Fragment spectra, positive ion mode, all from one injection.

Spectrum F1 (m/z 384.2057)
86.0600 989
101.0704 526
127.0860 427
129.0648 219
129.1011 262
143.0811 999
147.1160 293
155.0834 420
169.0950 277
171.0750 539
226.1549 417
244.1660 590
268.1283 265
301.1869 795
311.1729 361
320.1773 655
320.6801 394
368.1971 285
By mass alone: 147.1160 C11H15+, 143.0811 C6H11N2O2+, 101.0704 C4H9N2O+, 86.0600 C4H8NO+. No confident formula. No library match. tR 1.1 min.

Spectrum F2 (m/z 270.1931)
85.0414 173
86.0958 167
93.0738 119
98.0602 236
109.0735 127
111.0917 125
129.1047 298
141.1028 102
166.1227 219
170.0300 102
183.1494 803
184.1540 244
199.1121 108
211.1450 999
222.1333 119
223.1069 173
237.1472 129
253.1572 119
Ion formula probably C12H24N5O2+. tR 1.7 min.
Candidates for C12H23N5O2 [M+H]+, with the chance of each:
- cyclo(L-Leu-Arg), CC(C)CC1NC(=O)C(CCCNC(=N)N)NC1=O, p=0.39
- none of these, p=0.61

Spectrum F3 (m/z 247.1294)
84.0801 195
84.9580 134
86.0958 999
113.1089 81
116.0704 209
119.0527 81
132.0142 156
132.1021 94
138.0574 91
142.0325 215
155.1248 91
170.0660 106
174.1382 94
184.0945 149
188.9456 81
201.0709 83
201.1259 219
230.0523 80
Fragments: 116.0704 C5H10NO2+, 86.0958 C5H12N+. Likely formula C10H18N2O5 ([M+H]+, ion C10H19N2O5+). tR 1.6 min.

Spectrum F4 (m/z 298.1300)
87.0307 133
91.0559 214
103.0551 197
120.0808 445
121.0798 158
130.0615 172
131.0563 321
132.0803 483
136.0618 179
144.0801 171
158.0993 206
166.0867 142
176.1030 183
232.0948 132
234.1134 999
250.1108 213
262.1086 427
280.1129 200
Neutral losses: 2 H2O to 262.1086, CH2O2 + H2O to 234.1134, C5H8O4 to 166.0867. Main product ions: 234.1134 C13H16NO3+, 132.0803 C9H10N+. Likely formula C14H19NO6 ([M+H]+, ion C14H20NO6+). tR 1.4 min.
Candidates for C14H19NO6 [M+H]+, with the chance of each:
- O=C(O)C(Cc1ccccc1)NCC(=O)C(O)C(O)CO, p=0.11
- O=C(O)C(Cc1ccccc1)NCC1(O)OCC(O)C1O, p=0.09
- O=CC(NC(Cc1ccccc1)C(=O)O)C(O)C(O)CO (in silico), p=0.05
- none of these, p=0.75

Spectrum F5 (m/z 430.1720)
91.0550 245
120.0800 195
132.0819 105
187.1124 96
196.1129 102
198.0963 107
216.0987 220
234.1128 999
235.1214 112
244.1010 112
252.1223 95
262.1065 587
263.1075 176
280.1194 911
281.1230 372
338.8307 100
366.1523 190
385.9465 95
Main product ions: 280.1194 C14H18NO5+, 262.1065 C14H16NO4+, 234.1128 C13H16NO3+. Likely formula C19H27NO10 ([M+H]+, ion C19H28NO10+). tR 1.5 min.

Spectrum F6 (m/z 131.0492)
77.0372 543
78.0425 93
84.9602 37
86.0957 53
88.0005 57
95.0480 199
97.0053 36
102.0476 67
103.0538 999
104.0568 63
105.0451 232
Neutral losses: CO to 103.0538. The ion is C9H7O+. A better scan would help confirm this. tR 1.1 min.

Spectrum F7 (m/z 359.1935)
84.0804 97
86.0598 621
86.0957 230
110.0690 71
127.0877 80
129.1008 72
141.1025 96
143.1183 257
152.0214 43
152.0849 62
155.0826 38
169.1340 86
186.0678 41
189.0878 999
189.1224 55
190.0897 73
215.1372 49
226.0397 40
Likely formula C15H26N4O6 ([M+H]+, ion C15H27N4O6+). Class: Carboxylic acids and derivatives. A better scan would help confirm this. tR 1.3 min.
Candidates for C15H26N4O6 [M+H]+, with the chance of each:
- CC(C)CC(NC(=O)CN)C(=O)N1CC(O)CC1C(=O)NCC(=O)O (in silico), p=0.08
- CCC(C)C(NC(=O)CN)C(=O)N1CC(O)CC1C(=O)NCC(=O)O (in silico), p=0.03
- none of these, p=0.89

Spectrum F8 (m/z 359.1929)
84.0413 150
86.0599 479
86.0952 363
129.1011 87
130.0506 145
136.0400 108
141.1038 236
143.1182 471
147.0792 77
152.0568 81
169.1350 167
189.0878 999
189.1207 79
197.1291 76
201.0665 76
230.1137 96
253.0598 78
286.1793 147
Ion formula probably C15H27N4O6+. A better scan would help confirm this. tR 1.3 min.
Candidates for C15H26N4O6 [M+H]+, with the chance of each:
- CCC(C)C(NC(=O)CNC(=O)CNC(=O)C(C)NC(C)=O)C(=O)O (in silico), p=0.08
- COC(=O)C(C)NC(=O)C(C)NC(=O)C(C)NC(=O)C(C)NC(C)=O, p=0.03
- none of these, p=0.89

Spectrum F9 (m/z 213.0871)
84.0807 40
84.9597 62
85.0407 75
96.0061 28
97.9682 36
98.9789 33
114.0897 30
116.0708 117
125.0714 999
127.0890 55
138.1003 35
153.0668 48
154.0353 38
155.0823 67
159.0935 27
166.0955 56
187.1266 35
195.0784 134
Peaks explained: 125.0714 C6H9N2O+, 116.0708 C5H10NO2+. Likely formula C9H12N2O4 ([M+H]+, ion C9H13N2O4+). tR 1.0 min.
Candidates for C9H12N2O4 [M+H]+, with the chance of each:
- O=C(O)CC1NC(=O)C2CCCN2C1=O, p=0.14
- none of these, p=0.86

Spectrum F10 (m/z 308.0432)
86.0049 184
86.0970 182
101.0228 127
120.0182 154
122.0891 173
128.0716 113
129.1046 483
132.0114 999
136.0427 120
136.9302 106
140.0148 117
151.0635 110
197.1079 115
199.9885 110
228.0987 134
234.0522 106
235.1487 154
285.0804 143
Neutral losses: C6H8O6 to 132.0114. By mass alone: 101.0228 C4H5O3+, 86.0970 C5H12N+. Possible markers: 86.0970 (leucine or isoleucine immonium). No confident formula. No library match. tR 2.1 min.

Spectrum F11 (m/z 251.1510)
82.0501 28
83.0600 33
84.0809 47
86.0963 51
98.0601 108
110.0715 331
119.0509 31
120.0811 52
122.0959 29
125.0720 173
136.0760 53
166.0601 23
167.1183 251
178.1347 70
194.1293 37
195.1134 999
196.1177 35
Likely formula C12H18N4O2 ([M+H]+, ion C12H19N4O2+). A better scan would help confirm this. tR 1.0 min.
Candidates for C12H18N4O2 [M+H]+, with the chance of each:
- Cyclo(histidyl-leucyl), CC(C)CC1NC(=O)C(Cc2cnc[nH]2)NC1=O, p=0.30
- none of these, p=0.70

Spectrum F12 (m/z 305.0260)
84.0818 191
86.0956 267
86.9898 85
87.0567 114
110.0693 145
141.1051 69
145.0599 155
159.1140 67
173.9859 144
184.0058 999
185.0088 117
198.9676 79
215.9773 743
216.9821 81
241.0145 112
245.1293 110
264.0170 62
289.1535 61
Fragment formulas: 215.9773 C7H6NO3S2+, 184.0058 C7H6NO3S+, 145.0599 C5H9N2O3+. Ion formula probably C10H13N2O5S2+. tR 1.9 min.
Candidates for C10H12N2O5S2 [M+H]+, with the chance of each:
- 2-[(4-sulfamoylbenzoyl)amino]-3-sulfanylpropanoic acid, NS(=O)(=O)c1ccc(C(=O)NC(CS)C(=O)O)cc1, p=0.43
- none of these, p=0.57

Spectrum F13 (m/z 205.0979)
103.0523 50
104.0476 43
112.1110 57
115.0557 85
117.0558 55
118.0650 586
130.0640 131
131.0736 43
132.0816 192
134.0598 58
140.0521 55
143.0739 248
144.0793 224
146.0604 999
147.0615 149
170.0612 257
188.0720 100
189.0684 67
Neutral losses: H2O + NH3 to 170.0612. The ion is C11H13N2O2+. A better scan would help confirm this. tR 1.9 min.
Candidates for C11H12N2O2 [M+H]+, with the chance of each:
- Tryptophan, NC(Cc1c[nH]c2ccccc12)C(=O)O, p=0.19
- none of these, p=0.81

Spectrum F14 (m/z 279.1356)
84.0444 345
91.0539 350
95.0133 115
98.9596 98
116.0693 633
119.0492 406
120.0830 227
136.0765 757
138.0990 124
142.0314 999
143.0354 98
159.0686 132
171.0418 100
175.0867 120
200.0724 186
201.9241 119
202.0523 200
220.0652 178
Ion formula probably C14H19N2O4+. A better scan would help confirm this. tR 1.7 min.

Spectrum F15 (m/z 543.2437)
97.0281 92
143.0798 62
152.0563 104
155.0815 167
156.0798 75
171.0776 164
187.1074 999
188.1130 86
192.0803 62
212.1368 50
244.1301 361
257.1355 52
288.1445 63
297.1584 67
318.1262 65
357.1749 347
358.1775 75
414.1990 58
Ion formula probably C22H35N6O10+. A better scan would help confirm this. tR 1.0 min.

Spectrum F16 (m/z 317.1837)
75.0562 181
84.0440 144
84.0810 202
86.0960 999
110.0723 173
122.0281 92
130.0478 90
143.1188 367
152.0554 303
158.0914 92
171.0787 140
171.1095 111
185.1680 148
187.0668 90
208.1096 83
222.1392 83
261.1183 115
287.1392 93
Ion formula probably C13H25N4O5+. A better scan would help confirm this. tR 1.2 min.
Candidates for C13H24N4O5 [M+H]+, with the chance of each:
- Gly-Leu-Gln, CC(C)CC(NC(=O)CN)C(=O)NC(CCC(N)=O)C(=O)O, p=0.09
- Gly-Ile-Gln, CCC(C)C(NC(=O)CN)C(=O)NC(CCC(N)=O)C(=O)O, p=0.06
- none of these, p=0.85

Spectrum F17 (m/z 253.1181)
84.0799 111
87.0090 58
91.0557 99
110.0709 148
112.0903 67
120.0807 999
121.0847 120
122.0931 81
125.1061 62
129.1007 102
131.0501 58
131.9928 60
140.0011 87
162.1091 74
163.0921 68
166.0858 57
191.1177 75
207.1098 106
Likely formula C12H16N2O4 ([M+H]+, ion C12H17N2O4+). Class: Carboxylic acids and derivatives. tR 1.7 min.

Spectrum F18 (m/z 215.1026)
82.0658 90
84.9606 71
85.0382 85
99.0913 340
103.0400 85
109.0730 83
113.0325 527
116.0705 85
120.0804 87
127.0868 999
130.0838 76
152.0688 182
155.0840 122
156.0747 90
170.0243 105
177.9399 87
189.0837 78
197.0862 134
Fragments: 127.0868 C6H11N2O+, 120.0804 C8H10N+, 116.0705 C5H10NO2+, 99.0913 C5H11N2+, 82.0658 C5H8N+. Likely formula C9H14N2O4 ([M+H]+, ion C9H15N2O4+). Class: Carboxylic acids and derivatives. tR 1.4 min.
Candidates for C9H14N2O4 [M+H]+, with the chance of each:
- Cairomycin A, CC(C)C1NC(=O)C(CC(=O)O)NC1=O, p=0.04
- 2-(3,6-dioxo-5-propylpiperazin-2-yl)acetic acid, CCCC1NC(=O)C(CC(=O)O)NC1=O, p=0.04
- CC1NC(=O)C(C(C)CC(=O)O)NC1=O (in silico), p=0.04
- none of these, p=0.88

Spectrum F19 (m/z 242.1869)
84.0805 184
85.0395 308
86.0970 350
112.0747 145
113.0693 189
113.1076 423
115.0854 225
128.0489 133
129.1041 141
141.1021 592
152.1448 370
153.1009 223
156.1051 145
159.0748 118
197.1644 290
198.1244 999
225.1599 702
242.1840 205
Neutral losses: NH3 to 225.1599, CH3NO to 197.1644. Ion formula probably C12H24N3O2+. tR 1.3 min.
Candidates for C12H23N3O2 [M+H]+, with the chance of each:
- 3-(4-aminobutyl)-6-(2-methylpropyl)piperazine-2,5-dione, CC(C)CC1NC(=O)C(CCCCN)NC1=O, p=0.32
- 3-(4-aminobutyl)-6-[(2S)-butan-2-yl]piperazine-2,5-dione, CCC(C)C1NC(=O)C(CCCCN)NC1=O (in silico), p=0.05
- none of these, p=0.63

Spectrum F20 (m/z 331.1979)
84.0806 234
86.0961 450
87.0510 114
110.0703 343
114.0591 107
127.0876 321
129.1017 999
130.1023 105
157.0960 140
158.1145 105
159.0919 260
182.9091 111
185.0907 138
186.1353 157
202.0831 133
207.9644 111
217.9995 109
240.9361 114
Likely formula C14H26N4O5 ([M+H]+, ion C14H27N4O5+). A better scan would help confirm this. tR 1.5 min.

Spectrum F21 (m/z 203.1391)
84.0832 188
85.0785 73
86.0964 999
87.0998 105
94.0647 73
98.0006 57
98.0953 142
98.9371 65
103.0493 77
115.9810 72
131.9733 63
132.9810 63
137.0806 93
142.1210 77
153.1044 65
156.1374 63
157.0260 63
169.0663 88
Likely formula C9H18N2O3 ([M+H]+, ion C9H19N2O3+). Class: Carboxylic acids and derivatives. tR 1.1 min.

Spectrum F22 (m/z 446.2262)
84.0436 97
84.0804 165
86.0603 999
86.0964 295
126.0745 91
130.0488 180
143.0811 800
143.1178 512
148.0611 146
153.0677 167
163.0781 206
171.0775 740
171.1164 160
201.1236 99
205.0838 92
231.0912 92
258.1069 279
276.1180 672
Likely formula C18H31N5O8 ([M+H]+, ion C18H32N5O8+). A better scan would help confirm this. tR 1.7 min.

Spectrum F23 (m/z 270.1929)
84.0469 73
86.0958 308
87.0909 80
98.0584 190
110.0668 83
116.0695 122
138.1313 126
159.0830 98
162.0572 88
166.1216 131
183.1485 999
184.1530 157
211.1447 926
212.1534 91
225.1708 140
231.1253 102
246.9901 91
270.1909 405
Neutral losses: CH3NO to 225.1708. Ion formula probably C12H24N5O2+. tR 1.7 min.
Candidates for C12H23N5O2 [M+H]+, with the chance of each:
- cyclo(L-Leu-Arg), CC(C)CC1NC(=O)C(CCCNC(=N)N)NC1=O, p=0.39
- none of these, p=0.61

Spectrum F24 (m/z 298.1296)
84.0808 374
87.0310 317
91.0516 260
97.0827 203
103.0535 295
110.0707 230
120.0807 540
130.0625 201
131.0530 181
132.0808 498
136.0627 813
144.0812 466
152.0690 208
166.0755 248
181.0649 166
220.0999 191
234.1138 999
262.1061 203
Neutral losses: CH2O2 + H2O to 234.1138. Likely formula C14H19NO6 ([M+H]+, ion C14H20NO6+). A better scan would help confirm this. tR 1.3 min.
Candidates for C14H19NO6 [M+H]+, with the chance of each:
- O=C(O)C(Cc1ccccc1)NCC(=O)C(O)C(O)CO, p=0.16
- O=C(O)C(Cc1ccccc1)NCC1(O)OCC(O)C1O, p=0.12
- none of these, p=0.72

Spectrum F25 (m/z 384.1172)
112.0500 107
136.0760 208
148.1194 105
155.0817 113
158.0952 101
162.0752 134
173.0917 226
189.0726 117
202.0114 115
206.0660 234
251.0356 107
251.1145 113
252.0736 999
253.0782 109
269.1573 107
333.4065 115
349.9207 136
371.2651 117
Neutral losses: C5H8O4 to 252.0736. Tentatively S-N6-succinyladenosine, O=C(O)CC(Nc1ncnc2c1ncn2C1OC(CO)C(O)C1O)C(=O)O (C14H17N5O8, [M+H]+). A better scan would help confirm this. tR 1.8 min.
Candidates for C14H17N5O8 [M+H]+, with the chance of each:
- S-N6-succinyladenosine, O=C(O)CC(Nc1ncnc2c1ncn2C1OC(CO)C(O)C1O)C(=O)O, p=0.54
- none of these, p=0.46

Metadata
Acquired on: maXis
Medium: fecal culture medium with bile salts
Run type: medium control
Time: 72 h anaerobic incubation
Extract: methanol
Method: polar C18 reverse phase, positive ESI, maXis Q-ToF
Strain: Bacteroides sp. 2_1_22
Study: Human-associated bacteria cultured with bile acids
